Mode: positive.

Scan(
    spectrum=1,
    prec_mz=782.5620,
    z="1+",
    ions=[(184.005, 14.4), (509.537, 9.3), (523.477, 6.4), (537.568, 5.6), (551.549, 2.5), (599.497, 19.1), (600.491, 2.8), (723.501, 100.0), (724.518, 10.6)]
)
Tentative composition C44H81NO8P+. A better scan would help confirm this. Eluted at 4679 s.

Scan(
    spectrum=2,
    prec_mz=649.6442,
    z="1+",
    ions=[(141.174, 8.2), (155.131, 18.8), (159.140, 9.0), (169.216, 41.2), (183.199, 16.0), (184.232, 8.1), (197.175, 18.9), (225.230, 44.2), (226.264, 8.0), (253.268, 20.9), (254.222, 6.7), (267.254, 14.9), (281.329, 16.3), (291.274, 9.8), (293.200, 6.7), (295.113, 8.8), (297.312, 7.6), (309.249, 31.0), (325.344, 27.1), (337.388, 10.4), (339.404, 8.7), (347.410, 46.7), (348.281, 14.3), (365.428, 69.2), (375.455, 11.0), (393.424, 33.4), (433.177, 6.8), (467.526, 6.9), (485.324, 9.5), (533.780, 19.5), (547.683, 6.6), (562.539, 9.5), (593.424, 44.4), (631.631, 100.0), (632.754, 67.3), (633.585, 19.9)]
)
Tentative composition C43H85O3+. Eluted at 4685 s.

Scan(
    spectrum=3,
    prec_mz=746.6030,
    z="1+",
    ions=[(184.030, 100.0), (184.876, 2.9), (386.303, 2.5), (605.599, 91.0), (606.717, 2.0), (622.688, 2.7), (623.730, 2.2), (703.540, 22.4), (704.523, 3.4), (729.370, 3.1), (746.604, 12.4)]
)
Formula candidates: C49H80NO4+ 0.35. Eluted at 4699 s.

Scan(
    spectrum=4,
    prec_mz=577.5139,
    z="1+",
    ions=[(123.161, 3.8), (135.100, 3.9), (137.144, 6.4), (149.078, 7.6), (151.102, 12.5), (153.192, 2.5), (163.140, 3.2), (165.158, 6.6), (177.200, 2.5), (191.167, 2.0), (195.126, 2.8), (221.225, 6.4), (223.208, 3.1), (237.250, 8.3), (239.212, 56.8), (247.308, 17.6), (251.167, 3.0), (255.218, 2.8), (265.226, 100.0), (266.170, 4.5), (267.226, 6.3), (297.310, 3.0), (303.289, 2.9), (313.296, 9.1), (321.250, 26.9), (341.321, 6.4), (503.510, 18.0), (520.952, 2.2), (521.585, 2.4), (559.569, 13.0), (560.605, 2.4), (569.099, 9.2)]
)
Ion formula C37H69O4+; adduct and structure open. A better scan would help confirm this. Eluted at 4703 s.

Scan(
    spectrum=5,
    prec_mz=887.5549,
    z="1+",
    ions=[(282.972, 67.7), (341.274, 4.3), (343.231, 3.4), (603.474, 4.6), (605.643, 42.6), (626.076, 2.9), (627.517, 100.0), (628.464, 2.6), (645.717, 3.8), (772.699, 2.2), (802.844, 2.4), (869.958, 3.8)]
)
C47H84O13P+; most likely C47H83O13P as [M+H]+. No structure assigned. Eluted at 4705 s.

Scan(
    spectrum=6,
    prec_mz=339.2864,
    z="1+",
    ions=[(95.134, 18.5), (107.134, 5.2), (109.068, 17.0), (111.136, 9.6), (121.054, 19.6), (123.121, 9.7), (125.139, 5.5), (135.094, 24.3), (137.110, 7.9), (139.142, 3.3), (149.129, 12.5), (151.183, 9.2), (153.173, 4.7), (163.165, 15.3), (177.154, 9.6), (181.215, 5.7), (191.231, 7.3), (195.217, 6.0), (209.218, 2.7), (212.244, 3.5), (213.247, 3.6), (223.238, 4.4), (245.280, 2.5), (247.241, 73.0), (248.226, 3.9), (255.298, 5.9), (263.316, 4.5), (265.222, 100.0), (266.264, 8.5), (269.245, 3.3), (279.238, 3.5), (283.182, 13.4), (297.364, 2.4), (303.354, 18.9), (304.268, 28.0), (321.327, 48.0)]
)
Tentative composition C21H39O3+. Much of the strong signal is not assigned to this ion. Eluted at 4708 s.

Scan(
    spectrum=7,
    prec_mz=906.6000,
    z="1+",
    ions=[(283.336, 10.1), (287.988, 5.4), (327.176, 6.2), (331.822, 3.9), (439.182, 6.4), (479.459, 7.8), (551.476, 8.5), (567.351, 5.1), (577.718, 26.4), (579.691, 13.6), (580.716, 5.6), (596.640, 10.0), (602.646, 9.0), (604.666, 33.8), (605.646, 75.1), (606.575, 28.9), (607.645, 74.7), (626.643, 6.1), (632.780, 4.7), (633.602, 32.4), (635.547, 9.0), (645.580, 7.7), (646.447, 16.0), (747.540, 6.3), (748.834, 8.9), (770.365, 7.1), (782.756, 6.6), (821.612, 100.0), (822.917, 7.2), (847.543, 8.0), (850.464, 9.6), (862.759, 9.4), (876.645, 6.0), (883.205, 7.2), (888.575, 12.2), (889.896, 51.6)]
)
Tentative composition C47H89NO13P+. Another ion of the same compound would help confirm this. Eluted at 4711 s.

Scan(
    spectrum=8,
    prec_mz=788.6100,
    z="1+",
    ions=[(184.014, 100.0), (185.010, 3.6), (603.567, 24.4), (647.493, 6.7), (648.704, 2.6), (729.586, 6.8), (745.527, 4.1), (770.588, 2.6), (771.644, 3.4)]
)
A weak lead: PC 36:1, C44H86NO8P, [M+H]+. A better scan would help confirm this. Eluted at 4716 s.
Assigned peaks: m/z 603.567 C40H75O3+; m/z 184.014 C7H7NO3P+

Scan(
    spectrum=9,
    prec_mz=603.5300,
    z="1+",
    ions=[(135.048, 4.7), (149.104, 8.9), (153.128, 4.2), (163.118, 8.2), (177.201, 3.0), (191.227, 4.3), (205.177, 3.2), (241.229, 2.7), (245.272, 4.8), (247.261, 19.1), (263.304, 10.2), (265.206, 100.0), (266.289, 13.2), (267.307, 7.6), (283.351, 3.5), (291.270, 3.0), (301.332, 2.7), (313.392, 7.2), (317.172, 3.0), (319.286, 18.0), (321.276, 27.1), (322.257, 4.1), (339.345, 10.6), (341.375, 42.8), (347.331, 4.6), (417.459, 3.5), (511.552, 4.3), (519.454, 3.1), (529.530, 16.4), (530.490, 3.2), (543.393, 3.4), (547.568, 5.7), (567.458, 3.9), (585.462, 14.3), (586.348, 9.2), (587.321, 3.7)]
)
Tentative composition C39H71O4+. Eluted at 4726 s.

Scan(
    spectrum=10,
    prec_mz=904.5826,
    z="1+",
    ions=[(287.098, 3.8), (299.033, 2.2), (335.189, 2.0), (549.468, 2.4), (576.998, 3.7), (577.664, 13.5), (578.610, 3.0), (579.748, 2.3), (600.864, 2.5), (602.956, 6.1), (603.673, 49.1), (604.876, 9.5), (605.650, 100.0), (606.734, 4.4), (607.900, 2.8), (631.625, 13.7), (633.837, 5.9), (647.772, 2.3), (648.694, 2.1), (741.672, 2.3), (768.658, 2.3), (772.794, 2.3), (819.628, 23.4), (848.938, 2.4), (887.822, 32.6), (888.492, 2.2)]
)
Ion formula C45H88NNaO13P+; adduct and structure open. Another ion of the same compound would help confirm this. Eluted at 4728 s.

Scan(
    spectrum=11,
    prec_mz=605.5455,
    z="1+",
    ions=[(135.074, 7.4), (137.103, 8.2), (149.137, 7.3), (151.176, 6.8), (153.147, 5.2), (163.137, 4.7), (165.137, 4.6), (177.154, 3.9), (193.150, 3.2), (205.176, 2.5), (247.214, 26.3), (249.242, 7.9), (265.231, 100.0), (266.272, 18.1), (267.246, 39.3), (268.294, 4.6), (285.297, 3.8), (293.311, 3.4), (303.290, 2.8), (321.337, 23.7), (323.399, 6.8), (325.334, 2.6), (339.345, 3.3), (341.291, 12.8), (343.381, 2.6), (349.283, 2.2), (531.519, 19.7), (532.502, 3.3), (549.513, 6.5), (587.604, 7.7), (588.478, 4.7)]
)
Tentative composition C39H73O4+. Eluted at 4738 s.

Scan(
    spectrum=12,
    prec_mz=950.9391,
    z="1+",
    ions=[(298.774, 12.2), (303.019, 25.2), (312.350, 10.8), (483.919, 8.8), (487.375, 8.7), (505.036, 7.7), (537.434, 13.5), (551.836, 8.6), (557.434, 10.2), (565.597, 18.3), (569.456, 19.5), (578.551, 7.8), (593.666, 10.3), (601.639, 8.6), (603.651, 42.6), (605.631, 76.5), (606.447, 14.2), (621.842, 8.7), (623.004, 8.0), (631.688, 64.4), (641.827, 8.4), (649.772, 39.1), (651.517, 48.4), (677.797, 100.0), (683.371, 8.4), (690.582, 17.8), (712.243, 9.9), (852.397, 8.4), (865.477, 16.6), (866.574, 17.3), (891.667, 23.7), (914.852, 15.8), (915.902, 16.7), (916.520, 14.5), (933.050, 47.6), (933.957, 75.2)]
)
Tentative composition C61H124NO5+. A better scan would help confirm this. Eluted at 4740 s.

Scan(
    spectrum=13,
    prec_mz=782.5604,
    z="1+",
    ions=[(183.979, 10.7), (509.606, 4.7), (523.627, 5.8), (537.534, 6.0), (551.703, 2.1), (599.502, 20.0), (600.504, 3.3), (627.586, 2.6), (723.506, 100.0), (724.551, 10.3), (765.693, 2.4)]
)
Tentative composition C42H82NNaO8P+. A better scan would help confirm this. Much of the strong signal is not assigned to this ion. Eluted at 4751 s.

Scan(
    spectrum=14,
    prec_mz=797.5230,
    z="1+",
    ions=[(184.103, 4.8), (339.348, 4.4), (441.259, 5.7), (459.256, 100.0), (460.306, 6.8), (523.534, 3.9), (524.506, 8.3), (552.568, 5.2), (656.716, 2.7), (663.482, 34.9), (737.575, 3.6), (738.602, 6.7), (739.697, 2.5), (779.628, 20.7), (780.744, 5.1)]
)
Tentative composition C42H79NaO10P+. A better scan would help confirm this. Eluted at 4752 s.

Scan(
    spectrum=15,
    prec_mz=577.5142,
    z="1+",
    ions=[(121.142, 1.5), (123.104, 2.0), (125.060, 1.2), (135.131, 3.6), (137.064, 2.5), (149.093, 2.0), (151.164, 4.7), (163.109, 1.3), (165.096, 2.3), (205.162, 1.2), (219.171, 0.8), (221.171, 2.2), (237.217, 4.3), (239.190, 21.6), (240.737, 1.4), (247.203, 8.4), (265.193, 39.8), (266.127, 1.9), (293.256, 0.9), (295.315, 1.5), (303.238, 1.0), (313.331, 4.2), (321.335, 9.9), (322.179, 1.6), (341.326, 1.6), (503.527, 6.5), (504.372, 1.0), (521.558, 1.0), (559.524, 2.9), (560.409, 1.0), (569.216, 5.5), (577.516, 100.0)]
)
Ion formula C37H69O4+; adduct and structure open. A better scan would help confirm this. Eluted at 4767 s.

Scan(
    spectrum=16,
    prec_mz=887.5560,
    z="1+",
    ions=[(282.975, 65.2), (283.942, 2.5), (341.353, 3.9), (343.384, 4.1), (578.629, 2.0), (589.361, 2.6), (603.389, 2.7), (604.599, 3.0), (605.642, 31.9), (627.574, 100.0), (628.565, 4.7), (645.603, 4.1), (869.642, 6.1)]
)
Ion formula C45H85NaO13P+; adduct and structure open. A better scan would help confirm this. Eluted at 4769 s.

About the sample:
Organism: Homo sapiens
MS platform: LTQ Orbitrap Velos
Preparation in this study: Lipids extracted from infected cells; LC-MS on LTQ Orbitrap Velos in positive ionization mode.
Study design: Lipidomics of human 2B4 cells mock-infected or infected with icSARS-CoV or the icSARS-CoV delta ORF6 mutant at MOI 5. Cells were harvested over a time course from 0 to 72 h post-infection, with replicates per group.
Material: cells
Treatment: mock infection
Method: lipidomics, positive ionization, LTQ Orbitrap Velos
Strain: 2B4
Dose: MOI 5
Time: 36 h post-infection
Study: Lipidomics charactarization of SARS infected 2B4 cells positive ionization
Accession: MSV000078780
